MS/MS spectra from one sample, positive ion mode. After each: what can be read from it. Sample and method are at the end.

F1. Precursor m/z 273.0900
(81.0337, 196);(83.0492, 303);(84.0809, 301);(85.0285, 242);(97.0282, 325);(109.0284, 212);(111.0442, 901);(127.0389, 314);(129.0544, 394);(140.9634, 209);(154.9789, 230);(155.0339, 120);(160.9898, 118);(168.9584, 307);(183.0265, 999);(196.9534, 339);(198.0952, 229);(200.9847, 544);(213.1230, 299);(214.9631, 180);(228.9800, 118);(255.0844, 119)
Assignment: Fragments with one fitting formula: 111.0442 C6H7O2+, 85.0285 C4H5O2+, 84.0809 C5H10N+, 83.0492 C5H7O+, 81.0337 C5H5O+. Commonly read as 84.0809 (lysine or pipecolate immonium), though other structures fit. Retention time: 2.4 min.

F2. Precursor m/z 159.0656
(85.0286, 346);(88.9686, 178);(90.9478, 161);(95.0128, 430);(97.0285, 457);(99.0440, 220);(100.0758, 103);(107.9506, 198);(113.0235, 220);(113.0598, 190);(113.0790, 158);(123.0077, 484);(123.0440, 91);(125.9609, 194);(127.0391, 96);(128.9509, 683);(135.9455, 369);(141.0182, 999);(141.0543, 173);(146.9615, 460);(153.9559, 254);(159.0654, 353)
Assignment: Ion formula probably C7H11O4+. Possibly formed in the source. Much of the strong signal is not assigned to this ion. Retention time: 2.7 min.

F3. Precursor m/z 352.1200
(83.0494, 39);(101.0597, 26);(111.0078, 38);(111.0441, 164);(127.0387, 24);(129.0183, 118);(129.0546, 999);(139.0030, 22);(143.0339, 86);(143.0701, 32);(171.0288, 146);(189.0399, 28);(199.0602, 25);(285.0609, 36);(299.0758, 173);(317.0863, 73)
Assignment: Formula candidates: C11H23NNaO10+, score 0.10. Retention time: 4.6 min.

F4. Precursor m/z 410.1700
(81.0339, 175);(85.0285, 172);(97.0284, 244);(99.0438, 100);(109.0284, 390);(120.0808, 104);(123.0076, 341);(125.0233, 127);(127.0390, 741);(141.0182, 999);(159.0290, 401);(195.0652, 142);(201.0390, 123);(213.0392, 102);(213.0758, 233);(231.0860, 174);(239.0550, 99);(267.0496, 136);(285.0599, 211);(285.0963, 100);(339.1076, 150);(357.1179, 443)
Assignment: Fragments with one fitting formula: 120.0808 C8H10N+, 85.0285 C4H5O2+, 81.0339 C5H5O+. Retention time: 4.6 min.

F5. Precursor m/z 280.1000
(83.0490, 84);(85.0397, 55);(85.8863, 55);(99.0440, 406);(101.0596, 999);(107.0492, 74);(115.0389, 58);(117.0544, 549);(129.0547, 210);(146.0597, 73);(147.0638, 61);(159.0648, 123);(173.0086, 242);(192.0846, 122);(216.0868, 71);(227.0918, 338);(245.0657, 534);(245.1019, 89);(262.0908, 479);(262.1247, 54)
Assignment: Fragments with one fitting formula: 129.0547 C6H9O3+, 117.0544 C5H9O3+, 115.0389 C5H7O3+, 107.0492 C7H7O+, 85.0397 C3H5N2O+. Retention time: 2.5 min.

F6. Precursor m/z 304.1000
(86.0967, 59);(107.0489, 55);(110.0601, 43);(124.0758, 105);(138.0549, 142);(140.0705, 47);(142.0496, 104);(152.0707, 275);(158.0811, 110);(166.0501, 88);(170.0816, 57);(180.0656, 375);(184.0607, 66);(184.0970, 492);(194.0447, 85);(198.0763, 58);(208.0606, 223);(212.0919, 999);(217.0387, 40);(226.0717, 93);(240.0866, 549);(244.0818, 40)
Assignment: Fragments with one fitting formula: 152.0707 C8H10NO2+, 142.0496 C6H8NO3+, 124.0758 C7H10NO+, 86.0967 C5H12N+. Retention time: 3.5 min.

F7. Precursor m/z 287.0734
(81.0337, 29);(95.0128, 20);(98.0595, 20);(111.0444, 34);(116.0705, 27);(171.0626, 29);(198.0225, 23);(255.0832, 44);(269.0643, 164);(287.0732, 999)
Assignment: Ion formula probably C10H16NaO8+. Confidence 0.79. Retention time: 3.8 min.
Peak formulas, by exact mass: 287.0732 C10H16NaO8+ precursor; 269.0643 C10H14NaO7+; 171.0626 C6H12NaO4+; 111.0444 C6H7O2+; 95.0128 C5H3O2+; 81.0337 C5H5O+

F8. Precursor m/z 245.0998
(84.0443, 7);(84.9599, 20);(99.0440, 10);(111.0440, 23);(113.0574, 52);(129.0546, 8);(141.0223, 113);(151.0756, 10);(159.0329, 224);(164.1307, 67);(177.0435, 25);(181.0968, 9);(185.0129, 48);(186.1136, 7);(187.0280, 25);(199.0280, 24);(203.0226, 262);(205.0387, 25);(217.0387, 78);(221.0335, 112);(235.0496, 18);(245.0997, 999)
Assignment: Ion formula probably C9H18NaO6+. This spectrum alone may not be enough to confirm it. Retention time: 3.8 min.

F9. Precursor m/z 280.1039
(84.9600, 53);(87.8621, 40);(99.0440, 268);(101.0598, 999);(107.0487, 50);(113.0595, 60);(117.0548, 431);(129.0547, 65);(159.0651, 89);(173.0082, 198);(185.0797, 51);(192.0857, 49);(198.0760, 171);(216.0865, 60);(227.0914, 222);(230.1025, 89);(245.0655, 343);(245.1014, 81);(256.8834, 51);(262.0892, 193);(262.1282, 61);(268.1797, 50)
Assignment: Losses from the precursor: H2O + NH3 to 245.0655. Fragments with one fitting formula: 129.0547 C6H9O3+, 117.0548 C5H9O3+, 101.0598 C5H9O2+. Retention time: 2.4 min.

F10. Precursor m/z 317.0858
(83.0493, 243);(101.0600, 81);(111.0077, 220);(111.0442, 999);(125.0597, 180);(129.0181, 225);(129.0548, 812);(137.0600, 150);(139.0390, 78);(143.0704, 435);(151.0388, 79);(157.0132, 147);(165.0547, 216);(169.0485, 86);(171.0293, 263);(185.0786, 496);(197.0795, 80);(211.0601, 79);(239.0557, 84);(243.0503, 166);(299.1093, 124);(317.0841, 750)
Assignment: Fragments with one fitting formula: 143.0704 C7H11O3+, 139.0390 C7H7O3+, 129.0548 C6H9O3+, 111.0442 C6H7O2+, 111.0077 C5H3O3+, 101.0600 C5H9O2+, 83.0493 C5H7O+. Formula candidates: C12H14N4NaO5+, score 0.08. Retention time: 3.9 min.

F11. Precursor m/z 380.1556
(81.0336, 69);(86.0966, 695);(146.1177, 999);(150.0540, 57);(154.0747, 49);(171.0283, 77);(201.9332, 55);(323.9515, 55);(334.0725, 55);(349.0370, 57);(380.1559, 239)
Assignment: Formula candidates: C15H26NO10+, score 0.74. Assuming C15H26NO10+: assigned ions: 171.0283 C7H7O5+, 150.0540 C8H8NO2+, 81.0336 C5H5O+. Retention time: 3.3 min.

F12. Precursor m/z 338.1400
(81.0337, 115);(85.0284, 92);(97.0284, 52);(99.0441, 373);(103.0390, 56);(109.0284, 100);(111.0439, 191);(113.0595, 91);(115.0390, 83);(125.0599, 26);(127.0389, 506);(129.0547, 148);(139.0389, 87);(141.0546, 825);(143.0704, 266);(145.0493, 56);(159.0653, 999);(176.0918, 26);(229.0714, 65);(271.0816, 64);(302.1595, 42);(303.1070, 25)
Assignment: Fragments with one fitting formula: 143.0704 C7H11O3+, 129.0547 C6H9O3+, 115.0390 C5H7O3+, 103.0390 C4H7O3+, 85.0284 C4H5O2+, 81.0337 C5H5O+. Formula candidates: C20H20NO4+, score 0.36. Retention time: 4.6 min.

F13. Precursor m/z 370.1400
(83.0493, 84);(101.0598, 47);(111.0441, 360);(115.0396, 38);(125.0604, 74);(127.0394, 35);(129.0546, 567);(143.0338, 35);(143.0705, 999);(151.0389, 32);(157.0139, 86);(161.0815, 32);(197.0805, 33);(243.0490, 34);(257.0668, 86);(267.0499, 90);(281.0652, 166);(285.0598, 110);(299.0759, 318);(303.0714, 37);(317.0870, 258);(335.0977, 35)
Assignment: Ion formula probably C19H20N3O5+. Confidence 0.58. Retention time: 3.0 min.
Peak formulas, by exact mass: 157.0139 C6H5O5+; 143.0705 C7H11O3+; 129.0546 C6H9O3+; 125.0604 C7H9O2+; 111.0441 C6H7O2+; 101.0598 C5H9O2+; 83.0493 C5H7O+

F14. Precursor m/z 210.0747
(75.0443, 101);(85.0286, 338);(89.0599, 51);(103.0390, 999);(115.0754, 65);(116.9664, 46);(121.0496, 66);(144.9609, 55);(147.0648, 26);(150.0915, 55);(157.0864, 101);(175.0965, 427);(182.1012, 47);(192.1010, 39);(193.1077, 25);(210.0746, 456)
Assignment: Ion formula probably C8H13NNaO4+. This ion alone may not settle the call. Confidence 0.86. Retention time: 2.6 min.
Peak formulas, by exact mass: 210.0746 C8H13NNaO4+ precursor; 157.0864 C8H13O3+; 121.0496 C4H9O4+; 115.0754 C6H11O2+; 103.0390 C4H7O3+; 89.0599 C4H9O2+; 85.0286 C4H5O2+; 75.0443 C3H7O2+

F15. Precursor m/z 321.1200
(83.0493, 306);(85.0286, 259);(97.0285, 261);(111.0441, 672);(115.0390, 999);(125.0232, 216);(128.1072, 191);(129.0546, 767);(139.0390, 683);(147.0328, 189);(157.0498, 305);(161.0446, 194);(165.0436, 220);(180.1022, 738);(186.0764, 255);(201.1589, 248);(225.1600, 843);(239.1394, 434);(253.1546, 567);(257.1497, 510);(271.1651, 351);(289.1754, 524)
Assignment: Fragments with one fitting formula: 139.0390 C7H7O3+, 128.1072 C7H14NO+, 115.0390 C5H7O3+, 111.0441 C6H7O2+, 97.0285 C5H5O2+, 85.0286 C4H5O2+, 83.0493 C5H7O+. Retention time: 3.3 min.

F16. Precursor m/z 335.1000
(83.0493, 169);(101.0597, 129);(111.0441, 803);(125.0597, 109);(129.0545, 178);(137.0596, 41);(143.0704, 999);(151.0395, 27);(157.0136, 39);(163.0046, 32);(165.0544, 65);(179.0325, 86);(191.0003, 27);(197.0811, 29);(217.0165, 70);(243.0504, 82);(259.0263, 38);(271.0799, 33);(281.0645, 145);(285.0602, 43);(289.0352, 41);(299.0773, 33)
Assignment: Fragments with one fitting formula: 143.0704 C7H11O3+, 111.0441 C6H7O2+, 101.0597 C5H9O2+, 83.0493 C5H7O+. Retention time: 3.2 min.

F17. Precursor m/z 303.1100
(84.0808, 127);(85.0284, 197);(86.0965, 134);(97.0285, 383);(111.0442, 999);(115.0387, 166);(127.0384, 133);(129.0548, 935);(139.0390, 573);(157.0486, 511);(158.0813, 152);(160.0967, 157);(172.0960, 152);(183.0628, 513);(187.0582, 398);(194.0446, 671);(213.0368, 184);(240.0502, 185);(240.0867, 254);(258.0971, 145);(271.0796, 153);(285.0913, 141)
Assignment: Fragments with one fitting formula: 158.0813 C7H12NO3+, 129.0548 C6H9O3+, 115.0387 C5H7O3+, 111.0442 C6H7O2+, 97.0285 C5H5O2+, 86.0965 C5H12N+, 85.0284 C4H5O2+, 84.0808 C5H10N+. Retention time: 3.3 min.

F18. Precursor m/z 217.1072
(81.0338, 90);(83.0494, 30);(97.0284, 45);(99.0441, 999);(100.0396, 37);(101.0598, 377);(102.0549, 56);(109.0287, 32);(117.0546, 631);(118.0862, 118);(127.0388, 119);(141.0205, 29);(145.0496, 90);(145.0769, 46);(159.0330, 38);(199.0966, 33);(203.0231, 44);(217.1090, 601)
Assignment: Fragments with one fitting formula: 117.0546 C5H9O3+, 101.0598 C5H9O2+, 99.0441 C5H7O2+, 81.0338 C5H5O+. Retention time: 3.6 min.

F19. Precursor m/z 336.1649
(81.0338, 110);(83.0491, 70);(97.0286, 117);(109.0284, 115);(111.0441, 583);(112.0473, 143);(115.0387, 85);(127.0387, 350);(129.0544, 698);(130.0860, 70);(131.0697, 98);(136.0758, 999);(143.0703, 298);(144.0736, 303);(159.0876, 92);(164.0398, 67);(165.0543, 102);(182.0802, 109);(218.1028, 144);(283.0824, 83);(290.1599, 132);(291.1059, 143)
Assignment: Ion formula probably C14H26NO8+. Confidence 0.88. Retention time: 3.9 min.
Peak formulas, by exact mass: 291.1059 C12H19O8+; 290.1599 C13H24NO6+; 218.1028 C9H16NO5+; 182.0802 C9H12NO3+; 165.0543 C9H9O3+; 143.0703 C7H11O3+; 136.0758 C8H10NO+; 131.0697 C6H11O3+; 130.0860 C6H12NO2+; 129.0544 C6H9O3+; 127.0387 C6H7O3+; 115.0387 C5H7O3+; 111.0441 C6H7O2+; 109.0284 C6H5O2+; 97.0286 C5H5O2+; 83.0491 C5H7O+; 81.0338 C5H5O+

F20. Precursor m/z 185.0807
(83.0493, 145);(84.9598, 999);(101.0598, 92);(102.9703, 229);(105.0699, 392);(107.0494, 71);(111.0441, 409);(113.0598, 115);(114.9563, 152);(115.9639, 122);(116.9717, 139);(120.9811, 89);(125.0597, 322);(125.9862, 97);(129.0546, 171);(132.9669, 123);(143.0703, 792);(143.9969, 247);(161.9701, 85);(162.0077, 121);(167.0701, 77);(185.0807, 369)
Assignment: Composition C9H13O4+; not identified further. Confidence 0.98. Retention time: 4.2 min.
Peak formulas, by exact mass: 185.0807 C9H13O4+ precursor; 167.0701 C9H11O3+; 143.0703 C7H11O3+; 129.0546 C6H9O3+; 125.0597 C7H9O2+; 113.0598 C6H9O2+; 111.0441 C6H7O2+; 107.0494 C7H7O+; 105.0699 C8H9+; 101.0598 C5H9O2+; 83.0493 C5H7O+

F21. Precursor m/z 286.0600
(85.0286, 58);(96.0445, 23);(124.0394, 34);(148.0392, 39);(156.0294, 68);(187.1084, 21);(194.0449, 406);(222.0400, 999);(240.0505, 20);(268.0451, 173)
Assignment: Fragments with one fitting formula: 85.0286 C4H5O2+. Formula candidates: C11H13ClN3O4+, score 0.09. Retention time: 2.9 min.

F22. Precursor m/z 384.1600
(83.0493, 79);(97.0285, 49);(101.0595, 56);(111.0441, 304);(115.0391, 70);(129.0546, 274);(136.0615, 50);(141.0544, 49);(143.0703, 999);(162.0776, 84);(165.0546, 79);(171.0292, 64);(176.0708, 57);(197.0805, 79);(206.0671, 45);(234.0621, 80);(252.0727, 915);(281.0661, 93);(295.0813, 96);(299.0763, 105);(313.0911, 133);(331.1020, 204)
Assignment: Fragments with one fitting formula: 115.0391 C5H7O3+, 83.0493 C5H7O+. Retention time: 4.3 min.

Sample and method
Species: Serratia plymuthica
Instrument: Q-Exactive
Preparation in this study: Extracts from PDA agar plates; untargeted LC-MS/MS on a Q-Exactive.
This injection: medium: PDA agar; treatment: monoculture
Study: Fusarium - Serratia Interaction
Keywords: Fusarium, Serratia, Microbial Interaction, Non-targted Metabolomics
